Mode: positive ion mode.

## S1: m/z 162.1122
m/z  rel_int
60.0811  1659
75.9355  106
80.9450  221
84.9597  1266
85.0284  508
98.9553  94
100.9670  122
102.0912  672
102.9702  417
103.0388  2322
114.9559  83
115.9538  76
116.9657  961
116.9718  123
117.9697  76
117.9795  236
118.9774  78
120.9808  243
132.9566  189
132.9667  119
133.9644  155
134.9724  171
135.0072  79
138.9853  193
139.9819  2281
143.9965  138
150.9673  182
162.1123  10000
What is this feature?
Composition C7H16NO3+; not identified further. Retention 0.3 min.

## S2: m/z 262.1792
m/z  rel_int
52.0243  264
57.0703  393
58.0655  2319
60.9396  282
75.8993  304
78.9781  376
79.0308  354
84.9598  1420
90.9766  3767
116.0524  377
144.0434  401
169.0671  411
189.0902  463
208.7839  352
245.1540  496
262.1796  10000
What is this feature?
Mass differences fit NH3 to 245.1540. No confident formula. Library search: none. Retention 4.7 min.

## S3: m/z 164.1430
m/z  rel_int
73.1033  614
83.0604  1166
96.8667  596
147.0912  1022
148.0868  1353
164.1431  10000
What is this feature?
Tentative composition C11H18N+. Retention 12.4 min.

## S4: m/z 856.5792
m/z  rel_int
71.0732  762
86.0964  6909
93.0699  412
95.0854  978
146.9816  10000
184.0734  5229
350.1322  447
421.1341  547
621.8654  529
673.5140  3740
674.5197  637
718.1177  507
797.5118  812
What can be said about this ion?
Tentatively the lipid PC 40:6 (C48H84NO8P, [M+Na]+). (p = 0.51). Retention 12.8 min.
Peaks:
- 86.0964: C5H12N+
- 93.0699: C7H9+
- 95.0854: C7H11+
- 146.9816: C2H5NaO4P+
- 797.5118: C45H75NaO8P+ (loss of C3H9N)

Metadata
Acquired on: Q Exactive
This injection: run type: blank; method: Luna 1.6 um C18 Polar
Dataset: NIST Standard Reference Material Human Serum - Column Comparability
